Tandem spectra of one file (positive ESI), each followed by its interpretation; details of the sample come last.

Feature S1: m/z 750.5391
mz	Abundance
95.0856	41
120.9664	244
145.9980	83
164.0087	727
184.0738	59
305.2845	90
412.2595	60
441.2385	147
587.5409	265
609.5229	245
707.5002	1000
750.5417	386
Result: Ion formula probably C41H78NNaO7P+. This ion alone may not settle the call. Confidence 0.54. Eluted at 1324 s.
Peak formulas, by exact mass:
- 95.0856 = C7H11+
- 145.9980 = C2H6NNaO3P+
- 164.0087 = C2H8NNaO4P+
- 305.2845 = C21H37O+
- 412.2595 = C20H40NNaO4P+
- 441.2385 = C21H39NaO6P+
- 587.5409 = C39H71O3+
- 707.5002 = C39H73NaO7P+ (loss of C2H5N)
- 750.5417 = C41H78NNaO7P+ precursor

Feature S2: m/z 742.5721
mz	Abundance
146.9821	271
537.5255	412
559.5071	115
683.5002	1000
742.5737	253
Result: Likely formula C40H82NO7P ([M+Na]+, ion C40H82NNaO7P+). Likely class: Glycerophospholipids. Confidence 0.95. Eluted at 1294 s.
Peak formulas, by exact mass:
- 146.9821 = C2H5NaO4P+
- 537.5255 = C35H69O3+
- 559.5071 = C35H68NaO3+
- 683.5002 = C37H73NaO7P+ (loss of C3H9N)
- 742.5737 = C40H82NNaO7P+ precursor

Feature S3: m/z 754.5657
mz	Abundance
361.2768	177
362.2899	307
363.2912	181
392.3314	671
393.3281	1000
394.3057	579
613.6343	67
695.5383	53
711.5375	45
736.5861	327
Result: Ion formula probably C43H79NO7P+. What was isolated is the M+2 isotope of that ion. Confidence 0.55. Eluted at 1322 s.

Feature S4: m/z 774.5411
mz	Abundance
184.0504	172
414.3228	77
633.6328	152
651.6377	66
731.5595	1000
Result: Ion formula probably C43H78NNaO7P+. A better scan would help confirm this. Some main peaks are unassigned, so the spectrum may be mixed. Eluted at 1323 s.

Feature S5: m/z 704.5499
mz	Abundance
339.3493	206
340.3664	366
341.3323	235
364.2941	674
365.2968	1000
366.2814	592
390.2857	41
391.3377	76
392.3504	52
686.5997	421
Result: Ion formula probably C39H77NO7P+. What was isolated is the M+2 isotope of that ion. Eluted at 1312 s.

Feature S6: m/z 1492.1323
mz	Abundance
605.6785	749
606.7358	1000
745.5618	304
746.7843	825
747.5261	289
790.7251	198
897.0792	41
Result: Ion formula probably C82H161N2O16P2+. This ion alone may not settle the call. Some main peaks are unassigned, so the spectrum may be mixed. Eluted at 1349 s.

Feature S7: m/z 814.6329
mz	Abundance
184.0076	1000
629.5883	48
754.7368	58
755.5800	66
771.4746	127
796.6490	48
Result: Ion formula probably C46H89NO8P+. Confidence 0.51. Eluted at 1366 s.
Peak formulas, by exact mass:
- 629.5883 = C42H77O3+

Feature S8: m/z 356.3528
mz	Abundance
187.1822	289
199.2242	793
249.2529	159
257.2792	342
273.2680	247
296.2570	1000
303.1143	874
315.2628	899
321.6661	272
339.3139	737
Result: Ion formula C22H46NO2+; adduct and structure open. Some main peaks are unassigned, so the spectrum may be mixed. Eluted at 1365 s.

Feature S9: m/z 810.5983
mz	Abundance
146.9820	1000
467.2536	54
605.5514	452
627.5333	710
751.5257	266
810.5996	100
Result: Ion formula probably C44H86NNaO8P+. A better scan would help confirm this. Confidence 0.89. Eluted at 1336 s.
Peak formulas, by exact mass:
- 146.9820 = C2H5NaO4P+
- 467.2536 = C23H41NaO6P+
- 605.5514 = C39H73O4+
- 627.5333 = C39H72NaO4+
- 751.5257 = C41H77NaO8P+ (loss of C3H9N)
- 810.5996 = C44H86NNaO8P+ precursor

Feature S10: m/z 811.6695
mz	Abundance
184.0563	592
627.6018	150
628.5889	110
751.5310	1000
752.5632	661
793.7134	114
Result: Ion formula probably C47H92N2O6P+. A better scan would help confirm this. Some main peaks are unassigned, so the spectrum may be mixed. Eluted at 1346 s.

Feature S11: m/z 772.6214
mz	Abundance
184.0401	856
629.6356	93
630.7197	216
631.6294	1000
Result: Ion formula probably C44H87NO7P+. Confidence 0.87. Eluted at 1338 s.
Peak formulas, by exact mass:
- 184.0401 = C11H6NO2+

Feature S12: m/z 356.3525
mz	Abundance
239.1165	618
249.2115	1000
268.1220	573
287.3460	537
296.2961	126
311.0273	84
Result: Ion formula C22H46NO2+; adduct and structure open. Some main peaks are unassigned, so the spectrum may be mixed. Eluted at 1314 s.

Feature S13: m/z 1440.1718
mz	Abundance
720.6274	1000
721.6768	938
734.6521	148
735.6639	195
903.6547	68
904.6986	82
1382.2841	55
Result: Ion formula probably C80H165N2O14P2+. This ion alone may not settle the call. Some main peaks are unassigned, so the spectrum may be mixed. Eluted at 1299 s.

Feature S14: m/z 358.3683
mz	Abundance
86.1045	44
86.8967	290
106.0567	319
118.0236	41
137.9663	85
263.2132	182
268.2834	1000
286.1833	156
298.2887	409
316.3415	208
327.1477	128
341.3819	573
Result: Ion formula C22H48NO2+; adduct and structure open. Eluted at 1364 s.

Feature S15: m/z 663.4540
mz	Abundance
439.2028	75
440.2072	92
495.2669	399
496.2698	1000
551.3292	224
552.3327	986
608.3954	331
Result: [M+H]+ of C42H63O4P, probably Tris(2,4-di-tert-butylphenyl)phosphate, CC(C)(C)c1ccc(OP(=O)(Oc2ccc(C(C)(C)C)cc2C(C)(C)C)Oc2ccc(C(C)(C)C)cc2C(C)(C)C)c(C(C)(C)C)c1. Eluted at 1286 s.

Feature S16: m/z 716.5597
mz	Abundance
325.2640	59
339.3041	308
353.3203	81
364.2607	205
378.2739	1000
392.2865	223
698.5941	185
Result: Ion formula probably C40H79NO7P+. A better scan would help confirm this. Eluted at 1354 s.

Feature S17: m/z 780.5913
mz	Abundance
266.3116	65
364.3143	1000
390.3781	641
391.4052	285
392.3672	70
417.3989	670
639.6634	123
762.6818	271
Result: Probably PE 40:3, C45H84NO8P, as [M+H-H2O]+. Eluted at 1361 s.

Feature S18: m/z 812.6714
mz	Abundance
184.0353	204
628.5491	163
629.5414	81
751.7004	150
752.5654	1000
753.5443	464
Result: Ion formula probably C47H92N2O6P+. What was isolated is the M+1 isotope of that ion. Eluted at 1341 s.

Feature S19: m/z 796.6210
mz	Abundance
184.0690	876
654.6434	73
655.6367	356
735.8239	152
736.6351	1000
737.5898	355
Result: Ion formula probably C46H87NO7P+. A better scan would help confirm this. Eluted at 1311 s.

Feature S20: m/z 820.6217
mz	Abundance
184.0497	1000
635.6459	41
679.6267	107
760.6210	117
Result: Ion formula probably C48H87NO7P+. A better scan would help confirm this. Confidence 0.72. Eluted at 1287 s.
Peak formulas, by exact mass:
- 679.6267 = C46H81NO2+•

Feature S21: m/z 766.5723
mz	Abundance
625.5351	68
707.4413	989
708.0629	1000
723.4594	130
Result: Ion formula probably C44H81NO7P+. A better scan would help confirm this. Some main peaks are unassigned, so the spectrum may be mixed. Eluted at 1289 s.

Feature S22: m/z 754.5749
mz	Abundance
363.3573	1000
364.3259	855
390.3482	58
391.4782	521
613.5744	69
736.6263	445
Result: Ion formula C43H81NO7P+; adduct and structure open. A better scan would help confirm this. Some main peaks are unassigned, so the spectrum may be mixed. Eluted at 1354 s.

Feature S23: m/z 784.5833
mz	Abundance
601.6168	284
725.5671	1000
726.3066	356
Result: Ion formula probably C42H84NNaO8P+. A better scan would help confirm this. Eluted at 1326 s.

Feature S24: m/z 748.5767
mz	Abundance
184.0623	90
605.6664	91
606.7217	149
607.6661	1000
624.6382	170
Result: Ion formula probably C41H81NO8P+. What was isolated is the M+2 isotope of that ion. Eluted at 1347 s.

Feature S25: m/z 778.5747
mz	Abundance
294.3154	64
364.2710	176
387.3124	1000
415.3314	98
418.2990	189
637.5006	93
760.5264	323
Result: Ion formula probably C45H81NO7P+. A better scan would help confirm this. Eluted at 1322 s.

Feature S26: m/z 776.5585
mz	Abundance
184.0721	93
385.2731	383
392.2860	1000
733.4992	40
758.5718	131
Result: Ion formula probably C45H79NO7P+. A better scan would help confirm this. Eluted at 1305 s.

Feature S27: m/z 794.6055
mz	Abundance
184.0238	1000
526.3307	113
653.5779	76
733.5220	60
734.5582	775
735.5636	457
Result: Ion formula probably C46H85NO7P+. A better scan would help confirm this. Eluted at 1300 s.

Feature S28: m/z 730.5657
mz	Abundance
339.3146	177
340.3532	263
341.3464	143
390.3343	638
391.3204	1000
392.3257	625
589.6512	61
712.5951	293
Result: Ion formula probably C41H79NO7P+. What was isolated is the M+2 isotope of that ion. Eluted at 1321 s.

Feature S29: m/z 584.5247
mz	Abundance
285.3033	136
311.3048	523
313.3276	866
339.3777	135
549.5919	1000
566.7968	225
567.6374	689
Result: Ion formula probably C35H70NO5+. A better scan would help confirm this. Some main peaks are unassigned, so the spectrum may be mixed. Eluted at 1338 s.

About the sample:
Species: Homo sapiens
Instrument: LTQ Orbitrap Velos
Preparation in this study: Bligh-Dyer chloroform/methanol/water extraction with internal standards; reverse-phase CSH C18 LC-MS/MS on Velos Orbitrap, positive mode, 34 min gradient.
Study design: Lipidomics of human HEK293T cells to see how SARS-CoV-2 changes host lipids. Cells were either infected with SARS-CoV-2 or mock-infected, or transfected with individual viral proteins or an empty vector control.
Strain: HEK293T
Treatment: viral protein ORF3a plasmid
Material: cells
Time: 48 h
Study: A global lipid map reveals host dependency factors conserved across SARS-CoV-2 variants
